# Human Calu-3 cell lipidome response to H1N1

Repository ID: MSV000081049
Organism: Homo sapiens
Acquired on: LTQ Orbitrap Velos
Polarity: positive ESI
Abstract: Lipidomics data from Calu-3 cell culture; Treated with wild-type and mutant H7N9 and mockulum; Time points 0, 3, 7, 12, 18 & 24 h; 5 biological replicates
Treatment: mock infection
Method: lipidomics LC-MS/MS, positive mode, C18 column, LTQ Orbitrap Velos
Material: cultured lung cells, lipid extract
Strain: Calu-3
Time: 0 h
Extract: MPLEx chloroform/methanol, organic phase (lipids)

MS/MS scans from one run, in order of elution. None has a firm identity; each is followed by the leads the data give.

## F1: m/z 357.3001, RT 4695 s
m=95.086 h=7.1 C7H11+
m=102.848 h=4.5
m=109.101 h=8.1 C8H13+
m=115.039 h=100.0 C5H7O3+
m=115.969 h=4.1
m=121.101 h=6.8 C9H13+
m=122.069 h=4.3
m=135.080 h=7.1 C9H11O+
m=205.965 h=6.9
m=207.963 h=9.6
m=212.908 h=6.1
m=223.984 h=4.3
m=224.979 h=8.3
m=274.969 h=17.3
m=286.005 h=6.9
m=287.006 h=35.1
m=290.219 h=4.4
m=315.011 h=8.4
m=317.014 h=13.9
m=332.937 h=8.2
m=342.885 h=4.9
m=348.922 h=5.1
Call: C21H41O4+; most likely C21H40O4 as [M+H]+. No structure assigned. Likely class: Fatty Acyls. (p = 0.76)

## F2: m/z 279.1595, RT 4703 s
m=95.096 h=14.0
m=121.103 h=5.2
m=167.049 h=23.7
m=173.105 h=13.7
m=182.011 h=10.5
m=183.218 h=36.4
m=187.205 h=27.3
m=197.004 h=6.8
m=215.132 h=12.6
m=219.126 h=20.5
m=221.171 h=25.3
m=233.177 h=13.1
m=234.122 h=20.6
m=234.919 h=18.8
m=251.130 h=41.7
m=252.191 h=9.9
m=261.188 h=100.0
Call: Best ion formula, uncertain: C16H23O4+. A better scan would help confirm this.

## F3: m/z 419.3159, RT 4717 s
m=123.081 h=5.5 C8H11O+
m=135.080 h=19.3 C9H11O+
m=149.023 h=100.0 C8H5O3+
m=207.965 h=5.8
m=222.975 h=5.4
m=266.984 h=4.1
m=360.839 h=42.2
Call: C26H43O4+; most likely C26H42O4 as [M+H]+. No structure assigned. (p = 0.84).
Possible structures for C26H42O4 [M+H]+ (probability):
  Diisononyl phthalate, CC(C)CCCCCCOC(=O)c1ccccc1C(=O)OCCCCCCC(C)C, p=0.30
  Octyl decyl phthalate, CCCCCCCCCCOC(=O)c1ccccc1C(=O)OCCCCCCCC, p=0.04
  not listed, p=0.66

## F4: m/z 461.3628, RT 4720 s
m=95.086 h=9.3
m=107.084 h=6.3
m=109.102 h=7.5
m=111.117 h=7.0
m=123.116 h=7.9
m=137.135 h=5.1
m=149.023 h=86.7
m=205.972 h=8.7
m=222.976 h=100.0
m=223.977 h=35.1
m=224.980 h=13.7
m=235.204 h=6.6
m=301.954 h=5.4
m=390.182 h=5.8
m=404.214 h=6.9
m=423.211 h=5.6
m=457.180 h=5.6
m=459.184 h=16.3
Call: Best ion formula, uncertain: C29H49O4+. A better scan would help confirm this.

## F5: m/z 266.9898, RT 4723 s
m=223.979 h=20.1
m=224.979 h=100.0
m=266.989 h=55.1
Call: Reads as inorganic or metal-containing ion. (p = 0.80)

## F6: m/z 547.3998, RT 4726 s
m=133.086 h=5.7
m=193.013 h=46.6 C9H5O5+
m=263.018 h=7.3
m=305.138 h=100.0 C17H21O5+
Call: C33H55O6+; most likely C33H54O6 as [M+H]+. No structure assigned. Likely class: Benzene and substituted derivatives. (p = 0.96).
Possible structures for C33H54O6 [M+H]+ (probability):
  Tris(2-ethylhexyl)trimellitate, CCCCC(CC)COC(=O)c1ccc(C(=O)OCC(CC)CCCC)c(C(=O)OCC(CC)CCCC)c1, p=0.25
  trioctyl benzene-1,2,4-tricarboxylate, CCCCCCCCOC(=O)c1ccc(C(=O)OCCCCCCCC)c(C(=O)OCCCCCCCC)c1, p=0.19
  tris(6-methylheptyl) benzene-1,2,4-tricarboxylate, CC(C)CCCCCOC(=O)c1ccc(C(=O)OCCCCCC(C)C)c(C(=O)OCCCCCC(C)C)c1, p=0.05
  not listed, p=0.51

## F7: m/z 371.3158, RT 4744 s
m=101.060 h=41.8 C5H9O2+
m=106.086 h=13.6
m=109.102 h=4.8 C8H13+
m=111.044 h=100.0 C6H7O2+
m=116.968 h=13.8
m=129.054 h=84.4 C6H9O3+
m=133.086 h=23.0
m=147.065 h=15.8 C6H11O4+
m=195.035 h=73.3
m=223.975 h=4.2
m=267.001 h=4.2
m=268.262 h=15.2
m=268.948 h=6.4
m=285.009 h=29.0
m=285.905 h=15.1
m=299.064 h=4.6
m=353.267 h=4.1
m=355.070 h=16.5
Call: [M+H]+ of C22H42O4; best candidate, uncertain: Di(2-ethylhexyl) adipate, CCCCC(CC)COC(=O)CCCCC(=O)OCC(CC)CCCC. Likely class: Fatty Acyls. (p = 0.65).
Possible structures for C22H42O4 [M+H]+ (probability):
  Di(2-ethylhexyl) adipate, CCCCC(CC)COC(=O)CCCCC(=O)OCC(CC)CCCC, p=0.65
  Dioctyl adipate, CCCCCCCCOC(=O)CCCCC(=O)OCCCCCCCC, p=0.08
  6-hexadecoxy-6-oxohexanoic acid, CCCCCCCCCCCCCCCCOC(=O)CCCCC(=O)O, p=0.03
  not listed, p=0.24

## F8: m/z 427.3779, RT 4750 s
m=95.086 h=6.1 C7H11+
m=101.060 h=83.5 C5H9O2+
m=109.102 h=6.3 C8H13+
m=111.044 h=100.0 C6H7O2+
m=121.101 h=5.5 C9H13+
m=123.116 h=4.5 C9H15+
m=129.054 h=39.9 C6H9O3+
m=139.111 h=7.0 C9H15O+
m=147.065 h=4.3 C6H11O4+
m=185.116 h=6.6 C10H17O3+
m=203.127 h=5.9 C10H19O4+
m=205.965 h=4.6
m=207.968 h=5.3
m=295.149 h=4.2
m=300.956 h=5.7
m=312.923 h=12.7
m=330.955 h=4.7
Call: C26H51O4+; most likely C26H50O4 as [M+H]+. No structure assigned. Likely class: Fatty Acyls. (p = 0.95).
Possible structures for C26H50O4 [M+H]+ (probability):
  bis(8-methylnonyl) hexanedioate, CC(C)CCCCCCCOC(=O)CCCCC(=O)OCCCCCCCC(C)C, p=0.21
  didecyl hexanedioate, CCCCCCCCCCOC(=O)CCCCC(=O)OCCCCCCCCCC, p=0.08
  bis(5-methyl-2-propan-2-ylhexyl) hexanedioate, CC(C)CCC(COC(=O)CCCCC(=O)OCC(CCC(C)C)C(C)C)C(C)C, p=0.03
  not listed, p=0.68

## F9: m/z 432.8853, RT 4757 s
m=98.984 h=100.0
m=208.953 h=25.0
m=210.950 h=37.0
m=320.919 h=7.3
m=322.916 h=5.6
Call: Reads as inorganic or metal-containing ion. (p = 0.80)

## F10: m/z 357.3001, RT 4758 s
m=95.086 h=8.0 C7H11+
m=97.102 h=6.4 C7H13+
m=107.085 h=8.2 C8H11+
m=109.101 h=9.8 C8H13+
m=115.039 h=100.0 C5H7O3+
m=116.968 h=8.2
m=173.134 h=4.9
m=191.105 h=6.8
m=223.995 h=4.6
m=224.976 h=10.7
m=247.168 h=5.3
m=274.969 h=19.9
m=285.011 h=8.1
m=286.010 h=6.7
m=287.007 h=31.5
m=292.713 h=4.7
m=298.105 h=5.3
m=305.883 h=4.9
m=315.011 h=11.4
m=315.173 h=8.6
m=317.014 h=11.1
m=339.268 h=5.4
Call: C21H41O4+; most likely C21H40O4 as [M+H]+. No structure assigned. Likely class: Fatty Acyls. (p = 0.78).
Possible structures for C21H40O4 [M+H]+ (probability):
  5-hexadecoxy-5-oxopentanoic acid, CCCCCCCCCCCCCCCCOC(=O)CCCC(=O)O, p=0.13
  bis(2-ethylhexyl) pentanedioate, CCCCC(CC)COC(=O)CCCC(=O)OCC(CC)CCCC, p=0.07
  not listed, p=0.80

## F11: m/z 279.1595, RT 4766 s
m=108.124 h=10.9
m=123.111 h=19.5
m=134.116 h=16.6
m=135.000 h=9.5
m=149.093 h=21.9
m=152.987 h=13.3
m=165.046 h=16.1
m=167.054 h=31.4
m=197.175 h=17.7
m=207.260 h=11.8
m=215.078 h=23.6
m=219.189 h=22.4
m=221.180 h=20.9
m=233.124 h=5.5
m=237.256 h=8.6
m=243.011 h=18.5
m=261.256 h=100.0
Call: Ion formula C16H23O4+; adduct and structure open. A better scan would help confirm this. Much of the strong signal is not assigned to this ion.

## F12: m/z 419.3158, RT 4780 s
m=93.052 h=4.0
m=109.102 h=4.1 C8H13+
m=117.070 h=5.2 C9H9+
m=123.117 h=5.7 C9H15+
m=135.080 h=19.3 C9H11O+
m=149.023 h=100.0 C8H5O3+
m=222.974 h=5.1
m=263.904 h=4.8
m=263.969 h=4.1
m=277.130 h=4.9
m=282.097 h=4.9
m=360.839 h=60.6
m=391.019 h=4.3
m=401.274 h=4.5
Call: C26H43O4+; most likely C26H42O4 as [M+H]+. No structure assigned. (p = 0.83).
Possible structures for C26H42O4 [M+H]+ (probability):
  Diisononyl phthalate, CC(C)CCCCCCOC(=O)c1ccccc1C(=O)OCCCCCCC(C)C, p=0.30
  Octyl decyl phthalate, CCCCCCCCCCOC(=O)c1ccccc1C(=O)OCCCCCCCC, p=0.04
  not listed, p=0.66

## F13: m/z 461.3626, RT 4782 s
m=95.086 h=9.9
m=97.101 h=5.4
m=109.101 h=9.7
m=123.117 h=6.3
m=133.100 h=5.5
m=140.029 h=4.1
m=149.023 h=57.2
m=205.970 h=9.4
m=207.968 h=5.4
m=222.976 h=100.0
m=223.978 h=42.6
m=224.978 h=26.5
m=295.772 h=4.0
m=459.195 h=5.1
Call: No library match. No confident formula. Low-mass fragments fit 123.117 C9H15+, 109.101 C8H13+, 97.101 C7H13+, 95.086 C7H11+.

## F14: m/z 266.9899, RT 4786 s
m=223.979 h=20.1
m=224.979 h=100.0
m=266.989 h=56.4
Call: Reads as inorganic or metal-containing ion. (p = 0.80)

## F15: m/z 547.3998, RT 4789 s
m=133.086 h=5.0
m=193.013 h=58.9 C9H5O5+
m=263.018 h=9.2
m=305.138 h=100.0 C17H21O5+
Call: C33H55O6+; most likely C33H54O6 as [M+H]+. No structure assigned. Likely class: Benzene and substituted derivatives. (p = 0.96).
Possible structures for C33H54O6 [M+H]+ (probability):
  Tris(2-ethylhexyl)trimellitate, CCCCC(CC)COC(=O)c1ccc(C(=O)OCC(CC)CCCC)c(C(=O)OCC(CC)CCCC)c1, p=0.25
  trioctyl benzene-1,2,4-tricarboxylate, CCCCCCCCOC(=O)c1ccc(C(=O)OCCCCCCCC)c(C(=O)OCCCCCCCC)c1, p=0.19
  tris(6-methylheptyl) benzene-1,2,4-tricarboxylate, CC(C)CCCCCOC(=O)c1ccc(C(=O)OCCCCCC(C)C)c(C(=O)OCCCCCC(C)C)c1, p=0.05
  not listed, p=0.51

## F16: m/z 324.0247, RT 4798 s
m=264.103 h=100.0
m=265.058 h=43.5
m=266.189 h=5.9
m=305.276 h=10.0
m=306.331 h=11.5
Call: Reads as inorganic or metal-containing ion. A better scan would help confirm this. (p = 0.78)

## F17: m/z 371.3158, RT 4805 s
m=95.085 h=9.4 C7H11+
m=101.060 h=74.3 C5H9O2+
m=106.086 h=10.5
m=109.101 h=8.7 C8H13+
m=111.044 h=100.0 C6H7O2+
m=116.968 h=40.0
m=129.054 h=70.2 C6H9O3+
m=133.085 h=9.1
m=138.993 h=7.2
m=147.065 h=7.4 C6H11O4+
m=177.910 h=5.5
m=195.035 h=75.6
m=222.975 h=5.5
m=224.979 h=5.8
m=243.893 h=7.6
m=268.263 h=17.6
m=268.951 h=8.7
m=285.009 h=33.8
m=285.906 h=13.2
m=286.892 h=5.3
m=299.061 h=7.7
m=329.086 h=10.0
Call: [M+H]+ of C22H42O4; a weak lead is Di(2-ethylhexyl) adipate, CCCCC(CC)COC(=O)CCCCC(=O)OCC(CC)CCCC or something close to it. Likely class: Fatty Acyls. (p = 0.68).
Possible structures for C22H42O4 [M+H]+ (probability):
  Di(2-ethylhexyl) adipate, CCCCC(CC)COC(=O)CCCCC(=O)OCC(CC)CCCC, p=0.38
  Dioctyl adipate, CCCCCCCCOC(=O)CCCCC(=O)OCCCCCCCC, p=0.05
  not listed, p=0.57

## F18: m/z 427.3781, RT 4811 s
m=101.060 h=54.4 C5H9O2+
m=111.044 h=100.0 C6H7O2+
m=121.101 h=5.0 C9H13+
m=129.054 h=57.2 C6H9O3+
m=139.111 h=6.5 C9H15O+
m=147.066 h=5.6 C6H11O4+
m=185.116 h=9.8 C10H17O3+
m=203.127 h=4.4
m=234.111 h=4.2
m=269.211 h=5.0 C16H29O3+
m=300.954 h=5.8
m=312.922 h=8.2
Call: C26H51O4+; most likely C26H50O4 as [M+H]+. No structure assigned. Likely class: Fatty Acyls. (p = 0.97).
Possible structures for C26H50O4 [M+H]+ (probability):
  bis(8-methylnonyl) hexanedioate, CC(C)CCCCCCCOC(=O)CCCCC(=O)OCCCCCCCC(C)C, p=0.21
  didecyl hexanedioate, CCCCCCCCCCOC(=O)CCCCC(=O)OCCCCCCCCCC, p=0.08
  bis(5-methyl-2-propan-2-ylhexyl) hexanedioate, CC(C)CCC(COC(=O)CCCCC(=O)OCC(CCC(C)C)C(C)C)C(C)C, p=0.03
  not listed, p=0.68

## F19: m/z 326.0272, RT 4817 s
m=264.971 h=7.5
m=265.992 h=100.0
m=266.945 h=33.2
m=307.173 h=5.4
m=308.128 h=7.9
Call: Reads as inorganic or metal-containing ion. A better scan would help confirm this. (p = 0.78)

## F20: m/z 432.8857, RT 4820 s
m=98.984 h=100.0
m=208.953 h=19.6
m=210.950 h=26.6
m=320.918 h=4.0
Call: Reads as inorganic or metal-containing ion. (p = 0.80)

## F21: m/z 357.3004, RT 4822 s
m=103.101 h=4.3
m=109.101 h=4.2 C8H13+
m=115.039 h=100.0 C5H7O3+
m=121.102 h=5.3 C9H13+
m=123.081 h=4.9 C8H11O+
m=131.085 h=4.9 C10H11+
m=133.049 h=4.8 C5H9O4+
m=185.102 h=4.1
m=207.969 h=4.2
m=234.900 h=4.7
m=274.969 h=9.2
m=285.006 h=6.0
m=286.007 h=6.2
m=287.006 h=28.3
m=299.272 h=4.1
m=303.813 h=4.3
m=314.926 h=5.8
m=315.010 h=18.2
m=315.176 h=5.2
m=317.016 h=14.1
m=317.324 h=4.2
m=332.936 h=4.8
Call: C21H41O4+; most likely C21H40O4 as [M+H]+. No structure assigned. Likely class: Fatty Acyls. (p = 0.79).
Possible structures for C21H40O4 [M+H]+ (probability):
  5-hexadecoxy-5-oxopentanoic acid, CCCCCCCCCCCCCCCCOC(=O)CCCC(=O)O, p=0.13
  bis(2-ethylhexyl) pentanedioate, CCCCC(CC)COC(=O)CCCC(=O)OCC(CC)CCCC, p=0.07
  not listed, p=0.80

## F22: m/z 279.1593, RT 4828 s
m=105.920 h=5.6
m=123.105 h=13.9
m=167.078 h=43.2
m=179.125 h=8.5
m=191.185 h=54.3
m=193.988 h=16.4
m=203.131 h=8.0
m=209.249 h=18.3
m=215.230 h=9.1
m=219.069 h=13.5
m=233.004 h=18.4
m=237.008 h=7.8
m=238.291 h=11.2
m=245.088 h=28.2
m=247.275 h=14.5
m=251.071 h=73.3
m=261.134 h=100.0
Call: Ion formula C16H23O4+; adduct and structure open. A better scan would help confirm this.
